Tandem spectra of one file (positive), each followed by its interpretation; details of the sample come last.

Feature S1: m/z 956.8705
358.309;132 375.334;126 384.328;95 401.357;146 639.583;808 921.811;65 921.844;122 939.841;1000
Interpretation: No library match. No formula scored well. Precursor loses NH3 to 939.841, H2O + NH3 to 921.844. Observed at 12.1 min.

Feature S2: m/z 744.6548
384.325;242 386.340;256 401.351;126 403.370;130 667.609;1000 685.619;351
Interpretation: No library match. Candidate ion formulas, none certain: C47H86NO5+ (score 0.15, explains 100%). Observed at 12.1 min.

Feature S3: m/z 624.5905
272.266;75 334.348;122(C23H44N+) 352.351;82 588.577;75(C39H74NO2+ (2 H2O lost)) 606.578;1000(C39H76NO3+ (H2O lost)) 624.585;437
Interpretation: A weak lead: Cer 39:1;O3, C39H77NO4, [M+H]+. (p = 0.54). Observed at 12.2 min.

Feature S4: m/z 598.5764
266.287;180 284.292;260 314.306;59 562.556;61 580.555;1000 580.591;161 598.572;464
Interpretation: Tentative composition C37H76NO4+. A better scan would help confirm this. Much of the strong signal is not assigned to this ion. Observed at 12.1 min.

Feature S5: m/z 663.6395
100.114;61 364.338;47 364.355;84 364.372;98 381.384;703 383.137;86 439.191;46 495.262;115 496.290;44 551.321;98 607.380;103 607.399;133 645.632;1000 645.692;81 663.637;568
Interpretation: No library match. Candidate ion formulas, none certain: C42H83N2O3+ (score 0.82, explains 43%). Top candidate: [M+H]+ of C42H82N2O3. If C42H83N2O3+: fragments: 645.632 C42H81N2O2+, 381.384 C24H49N2O+, 364.355 C24H46NO+. Precursor loses H2O to 645.632. Observed at 12.1 min.

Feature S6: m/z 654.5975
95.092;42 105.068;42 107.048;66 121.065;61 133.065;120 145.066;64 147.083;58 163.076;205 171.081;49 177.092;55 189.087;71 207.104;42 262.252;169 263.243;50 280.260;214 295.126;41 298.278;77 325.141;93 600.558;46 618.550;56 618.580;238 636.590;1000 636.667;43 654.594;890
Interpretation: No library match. No formula scored well. Precursor loses H2O to 636.590, 2 H2O to 618.580. Observed at 12.2 min.

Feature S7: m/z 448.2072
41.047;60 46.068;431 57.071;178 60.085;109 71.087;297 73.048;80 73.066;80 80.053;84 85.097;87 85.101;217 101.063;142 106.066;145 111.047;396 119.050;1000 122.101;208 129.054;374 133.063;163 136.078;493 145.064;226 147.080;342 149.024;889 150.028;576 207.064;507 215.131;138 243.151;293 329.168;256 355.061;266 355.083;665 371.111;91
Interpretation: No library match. No formula scored well. Low-mass fragments fit 85.101 C6H13+, 71.087 C5H11+, 57.071 C4H9+. Observed at 12.2 min.

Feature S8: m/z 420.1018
46.071;116 73.064;277(C4H9O+) 79.054;61 80.054;153 105.070;140 107.050;142 117.069;74(C9H9+) 133.064;118(C9H9O+) 145.062;247 147.081;436 163.076;872 171.134;45 173.078;135 203.119;49 215.121;50(C15H16F+) 335.127;1000
Interpretation: Tentative composition C19H16F6NO3+. (p = 0.54). Observed at 12.1 min.

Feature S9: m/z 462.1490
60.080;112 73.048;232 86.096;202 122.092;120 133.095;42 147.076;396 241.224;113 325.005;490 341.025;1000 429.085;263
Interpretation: Reads as siloxane background ion. A better scan would help confirm this. (p = 0.93). Observed at 12.1 min.

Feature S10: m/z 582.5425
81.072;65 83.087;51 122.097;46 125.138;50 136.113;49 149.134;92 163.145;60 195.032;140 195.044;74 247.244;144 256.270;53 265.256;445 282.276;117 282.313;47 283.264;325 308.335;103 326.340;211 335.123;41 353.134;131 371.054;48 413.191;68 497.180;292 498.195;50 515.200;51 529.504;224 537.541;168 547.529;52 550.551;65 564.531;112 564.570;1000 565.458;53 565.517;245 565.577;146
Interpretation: Tentative composition C36H72NO4+. Observed at 12.2 min.

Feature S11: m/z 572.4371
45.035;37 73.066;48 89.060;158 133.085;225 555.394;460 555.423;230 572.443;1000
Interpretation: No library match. No formula scored well. Low-mass fragments fit 89.060 C4H9O2+, 45.035 C2H5O+. Commonly read as 89.060 (polyethylene glycol unit), though other structures fit. Observed at 12.2 min.

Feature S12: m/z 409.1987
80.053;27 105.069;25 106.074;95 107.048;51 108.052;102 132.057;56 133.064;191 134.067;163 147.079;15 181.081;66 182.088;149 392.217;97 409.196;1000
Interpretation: Ion formula C23H30NaO5+; adduct and structure open. This ion alone may not settle the call. Observed at 12.3 min.

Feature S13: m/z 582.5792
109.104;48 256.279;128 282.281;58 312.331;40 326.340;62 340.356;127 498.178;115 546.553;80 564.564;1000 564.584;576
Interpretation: Ion formula C37H76NO3+; adduct and structure open. A better scan would help confirm this. Observed at 12.3 min.

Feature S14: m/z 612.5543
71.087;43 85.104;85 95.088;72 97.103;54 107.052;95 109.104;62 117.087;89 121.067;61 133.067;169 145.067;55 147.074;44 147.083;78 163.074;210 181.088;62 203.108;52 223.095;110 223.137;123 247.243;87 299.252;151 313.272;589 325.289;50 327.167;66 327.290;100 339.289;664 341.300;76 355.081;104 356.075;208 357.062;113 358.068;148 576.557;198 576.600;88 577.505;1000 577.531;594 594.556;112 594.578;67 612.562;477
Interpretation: Tentative composition C37H74NO5+. Observed at 12.1 min.

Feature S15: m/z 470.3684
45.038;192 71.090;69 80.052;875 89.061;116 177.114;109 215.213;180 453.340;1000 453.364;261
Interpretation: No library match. No formula scored well. Precursor loses NH3 to 453.340. Low-mass fragments fit 89.061 C4H9O2+. Observed at 12.1 min.

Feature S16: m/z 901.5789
531.231;62 559.217;22(C36H31O6+) 559.240;26(C34H31N4O4+) 563.253;27(C35H35N2O5+) 563.271;30(C34H35N4O4+) 590.254;20(C37H36NO6+) 591.258;429(C35H35N4O5+) 591.319;18 622.288;27(C37H40N3O6+) 623.243;31 623.282;183(C36H39N4O6+) 707.623;23 725.606;27(C54H77+) 869.549;148 901.577;1000(precursor)
Interpretation: Tentative composition C56H77N4O6+. Likely class: Tetrapyrroles and derivatives. (p = 0.68). Observed at 12.0 min.

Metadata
MS platform: TripleTOF 5600
Method: positive mode, TripleTOF 5600
Run type: pooled QC
Data set: Nitrogen deposition soil samples
Tags: untargeted soil metabolomics
Repository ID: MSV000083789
